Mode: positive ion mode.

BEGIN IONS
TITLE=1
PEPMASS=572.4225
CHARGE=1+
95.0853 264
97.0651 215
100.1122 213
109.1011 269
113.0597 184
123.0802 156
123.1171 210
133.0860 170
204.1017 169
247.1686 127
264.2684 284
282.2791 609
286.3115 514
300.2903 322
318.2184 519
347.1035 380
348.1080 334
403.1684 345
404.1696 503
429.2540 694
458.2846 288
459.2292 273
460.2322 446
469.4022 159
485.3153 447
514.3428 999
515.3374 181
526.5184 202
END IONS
By mass alone: 123.1171 C9H15+, 109.1011 C8H13+, 100.1122 C6H14N+, 97.0651 C6H9O+, 95.0853 C7H11+. tR 38.1 min.

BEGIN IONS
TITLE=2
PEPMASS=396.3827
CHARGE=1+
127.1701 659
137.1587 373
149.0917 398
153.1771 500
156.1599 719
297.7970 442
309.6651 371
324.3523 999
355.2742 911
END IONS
Ion formula C25H50NO2+; adduct and structure open. A better scan would help confirm this. Much of the strong signal is not assigned to this ion. tR 37.5 min.

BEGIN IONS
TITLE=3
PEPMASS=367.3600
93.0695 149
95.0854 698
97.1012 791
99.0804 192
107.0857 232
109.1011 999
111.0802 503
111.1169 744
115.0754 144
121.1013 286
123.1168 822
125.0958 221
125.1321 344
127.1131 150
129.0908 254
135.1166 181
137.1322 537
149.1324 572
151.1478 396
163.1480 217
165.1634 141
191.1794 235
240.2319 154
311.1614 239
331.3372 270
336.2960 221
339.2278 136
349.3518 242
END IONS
Precursor loses H2O to 349.3518. By mass alone: 165.1634 C12H21+, 163.1480 C12H19+, 151.1478 C11H19+, 149.1324 C11H17+, 137.1322 C10H17+, 135.1166 C10H15+, 125.1321 C9H17+, 123.1168 C9H15+, 121.1013 C9H13+, 111.1169 C8H15+, 109.1011 C8H13+, 107.0857 C8H11+, 97.1012 C7H13+, 95.0854 C7H11+, 93.0695 C7H9+. tR 37.7 min.

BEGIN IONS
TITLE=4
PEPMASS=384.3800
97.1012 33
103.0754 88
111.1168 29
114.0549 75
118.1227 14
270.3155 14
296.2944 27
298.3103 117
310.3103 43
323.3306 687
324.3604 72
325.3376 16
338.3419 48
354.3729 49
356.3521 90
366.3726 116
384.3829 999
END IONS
Likely formula C24H49NO2 ([M+H]+, ion C24H50NO2+). tR 38.5 min.
Candidates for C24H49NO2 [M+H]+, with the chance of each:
- NAE 22:0, CCCCCCCCCCCCCCCCCCCCCC(=O)NCCO: 0.29
- not listed: 0.71
Peaks:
- 97.1012 C7H13+
- 103.0754 C5H11O2+
- 111.1168 C8H15+
- 298.3103 C19H40NO+ loss of C5H10O
- 310.3103 C20H40NO+ loss of C4H10O
- 323.3306 C22H43O+ loss of C2H7NO
- 324.3604 C22H46N+ loss of C2H4O2
- 338.3419 C22H44NO+ loss of C2H6O
- 354.3729 C23H48NO+ loss of CH2O
- 356.3521 C22H46NO2+ loss of C2H4
- 366.3726 C24H48NO+ loss of H2O
- 384.3829 C24H50NO2+ precursor

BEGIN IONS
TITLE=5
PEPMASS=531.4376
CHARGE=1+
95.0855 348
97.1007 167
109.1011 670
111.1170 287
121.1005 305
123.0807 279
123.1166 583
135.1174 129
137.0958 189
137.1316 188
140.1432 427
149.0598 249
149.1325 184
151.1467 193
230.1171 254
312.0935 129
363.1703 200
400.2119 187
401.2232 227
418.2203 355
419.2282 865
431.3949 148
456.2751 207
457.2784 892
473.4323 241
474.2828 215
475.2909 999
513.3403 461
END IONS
By mass alone: 149.1325 C11H17+, 140.1432 C9H18N+, 135.1174 C10H15+, 123.1166 C9H15+, 123.0807 C8H11O+, 121.1005 C9H13+, 111.1170 C8H15+, 109.1011 C8H13+, 97.1007 C7H13+, 95.0855 C7H11+. tR 37.5 min.

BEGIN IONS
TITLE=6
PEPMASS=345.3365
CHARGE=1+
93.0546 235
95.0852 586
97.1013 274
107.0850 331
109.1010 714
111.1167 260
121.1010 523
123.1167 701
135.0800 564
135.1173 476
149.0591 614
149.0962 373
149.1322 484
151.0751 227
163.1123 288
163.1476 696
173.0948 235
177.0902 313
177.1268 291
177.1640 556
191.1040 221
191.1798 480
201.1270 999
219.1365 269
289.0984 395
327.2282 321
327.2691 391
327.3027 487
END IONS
Ion formula probably C21H45O3+. A better scan would help confirm this. tR 38.0 min.

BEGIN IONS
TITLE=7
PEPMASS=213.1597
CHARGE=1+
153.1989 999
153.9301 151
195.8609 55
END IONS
Ion formula probably C11H21N2O2+. Much of the strong signal is not assigned to this ion. tR 37.5 min.

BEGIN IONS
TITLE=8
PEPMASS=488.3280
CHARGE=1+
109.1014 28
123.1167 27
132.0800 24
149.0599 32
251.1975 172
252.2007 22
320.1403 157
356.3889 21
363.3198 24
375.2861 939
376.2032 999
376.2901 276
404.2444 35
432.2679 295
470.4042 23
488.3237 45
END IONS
Likely formula C29H46NO3P ([M+H]+, ion C29H47NO3P+). Likely class: Benzene and substituted derivatives. tR 37.8 min.
Candidates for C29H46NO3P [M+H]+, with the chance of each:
- CC(C)(C)c1cc(Nc2cc(C(C)(C)C)cc(C(C)(C)C)c2OP(C)(=O)O)cc(C(C)(C)C)c1: 0.10
- not listed: 0.90
Peaks:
- 320.1403 C17H23NO3P+
- 376.2032 C21H31NO3P+
- 432.2679 C25H39NO3P+ loss of C4H8
- 488.3237 C29H47NO3P+ precursor

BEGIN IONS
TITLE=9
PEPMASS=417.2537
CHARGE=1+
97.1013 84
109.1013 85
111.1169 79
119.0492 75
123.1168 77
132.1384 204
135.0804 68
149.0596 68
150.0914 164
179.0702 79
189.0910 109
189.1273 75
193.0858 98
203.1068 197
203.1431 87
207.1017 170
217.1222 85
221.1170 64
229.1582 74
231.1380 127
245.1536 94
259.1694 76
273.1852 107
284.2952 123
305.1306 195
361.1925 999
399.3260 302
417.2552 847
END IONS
Precursor loses C4H8 to 361.1925. By mass alone: 132.1384 C7H18NO+, 123.1168 C9H15+, 111.1169 C8H15+, 109.1013 C8H13+, 97.1013 C7H13+. tR 37.4 min.

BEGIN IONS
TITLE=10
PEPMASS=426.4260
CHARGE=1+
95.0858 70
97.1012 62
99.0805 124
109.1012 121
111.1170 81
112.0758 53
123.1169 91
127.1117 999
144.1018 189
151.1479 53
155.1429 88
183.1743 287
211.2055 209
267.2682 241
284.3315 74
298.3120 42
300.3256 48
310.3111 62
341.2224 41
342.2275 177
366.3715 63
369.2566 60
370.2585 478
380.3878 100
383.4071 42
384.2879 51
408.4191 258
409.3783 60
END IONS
By mass alone: 151.1479 C11H19+, 123.1169 C9H15+, 111.1170 C8H15+, 109.1012 C8H13+, 97.1012 C7H13+, 95.0858 C7H11+. tR 38.3 min.

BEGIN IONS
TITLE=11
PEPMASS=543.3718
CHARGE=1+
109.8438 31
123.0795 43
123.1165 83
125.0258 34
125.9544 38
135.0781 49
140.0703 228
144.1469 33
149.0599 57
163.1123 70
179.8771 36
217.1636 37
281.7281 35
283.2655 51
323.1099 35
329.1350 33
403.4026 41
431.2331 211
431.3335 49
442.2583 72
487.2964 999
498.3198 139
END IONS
By mass alone: 163.1123 C11H15O+, 123.1165 C9H15+. tR 38.0 min.

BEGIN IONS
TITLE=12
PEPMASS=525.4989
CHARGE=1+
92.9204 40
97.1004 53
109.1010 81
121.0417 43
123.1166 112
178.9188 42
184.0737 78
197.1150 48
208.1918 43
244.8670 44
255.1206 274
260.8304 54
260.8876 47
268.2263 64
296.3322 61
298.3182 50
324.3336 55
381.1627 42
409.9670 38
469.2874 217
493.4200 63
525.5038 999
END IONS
By mass alone: 123.1166 C9H15+, 109.1010 C8H13+, 97.1004 C7H13+. tR 38.5 min.

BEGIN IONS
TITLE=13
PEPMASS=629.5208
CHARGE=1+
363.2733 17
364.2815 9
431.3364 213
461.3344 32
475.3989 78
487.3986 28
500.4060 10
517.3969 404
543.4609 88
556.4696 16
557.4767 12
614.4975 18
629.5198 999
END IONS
Reads as inorganic or metal-containing ion. A better scan would help confirm this. tR 37.3 min.

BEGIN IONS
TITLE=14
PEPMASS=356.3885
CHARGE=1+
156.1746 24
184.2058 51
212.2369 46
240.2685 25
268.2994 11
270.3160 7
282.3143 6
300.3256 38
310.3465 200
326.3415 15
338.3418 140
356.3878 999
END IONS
Ion formula probably C23H50NO+. tR 37.6 min.
Peaks:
- 156.1746 C10H22N+
- 184.2058 C12H26N+
- 212.2369 C14H30N+
- 240.2685 C16H34N+
- 268.2994 C18H38N+ loss of C5H12O
- 300.3256 C19H42NO+ loss of C4H8
- 310.3465 C21H44N+ loss of C2H6O
- 326.3415 C21H44NO+ loss of C2H6
- 356.3878 C23H50NO+ precursor

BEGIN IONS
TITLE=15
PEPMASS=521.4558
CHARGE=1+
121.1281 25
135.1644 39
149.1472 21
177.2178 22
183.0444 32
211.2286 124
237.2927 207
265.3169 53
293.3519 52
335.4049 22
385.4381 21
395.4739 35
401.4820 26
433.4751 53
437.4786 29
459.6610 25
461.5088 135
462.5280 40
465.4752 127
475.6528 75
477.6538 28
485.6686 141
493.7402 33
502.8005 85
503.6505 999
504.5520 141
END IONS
Ion formula C33H61O4+; adduct and structure open. A better scan would help confirm this. Much of the strong signal is not assigned to this ion. tR 37.5 min.

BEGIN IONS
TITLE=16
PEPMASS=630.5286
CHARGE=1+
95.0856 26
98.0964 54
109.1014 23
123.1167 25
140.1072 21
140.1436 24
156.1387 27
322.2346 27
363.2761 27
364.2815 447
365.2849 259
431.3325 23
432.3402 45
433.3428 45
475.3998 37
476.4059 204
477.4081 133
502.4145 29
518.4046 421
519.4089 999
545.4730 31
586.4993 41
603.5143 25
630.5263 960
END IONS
Reads as inorganic or metal-containing ion. A better scan would help confirm this. tR 38.0 min.

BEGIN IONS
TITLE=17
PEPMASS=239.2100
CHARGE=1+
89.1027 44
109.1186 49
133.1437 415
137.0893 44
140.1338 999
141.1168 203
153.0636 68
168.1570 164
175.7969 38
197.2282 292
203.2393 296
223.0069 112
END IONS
Ion formula C14H27N2O+; adduct and structure open. A better scan would help confirm this. Much of the strong signal is not assigned to this ion. tR 38.3 min.

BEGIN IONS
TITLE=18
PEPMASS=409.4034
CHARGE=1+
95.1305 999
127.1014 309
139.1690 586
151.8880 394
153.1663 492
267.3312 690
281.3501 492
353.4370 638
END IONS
Ion formula C27H53O2+; adduct and structure open. A better scan would help confirm this. Much of the strong signal is not assigned to this ion. tR 38.2 min.

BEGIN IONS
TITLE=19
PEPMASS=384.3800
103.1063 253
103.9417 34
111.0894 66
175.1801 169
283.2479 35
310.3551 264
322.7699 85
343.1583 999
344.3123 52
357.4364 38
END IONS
Ion formula probably C24H50NO2+. A better scan would help confirm this. Much of the strong signal is not assigned to this ion. tR 37.5 min.

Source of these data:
Organism: Homo sapiens
Instrument: LTQ Orbitrap Velos
Study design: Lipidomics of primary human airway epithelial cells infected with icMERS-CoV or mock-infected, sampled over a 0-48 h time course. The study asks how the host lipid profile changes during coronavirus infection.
Treatment: mock infection
Material: primary human airway epithelial cells
Method: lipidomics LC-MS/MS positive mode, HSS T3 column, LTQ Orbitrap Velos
Time: 48 h
Title: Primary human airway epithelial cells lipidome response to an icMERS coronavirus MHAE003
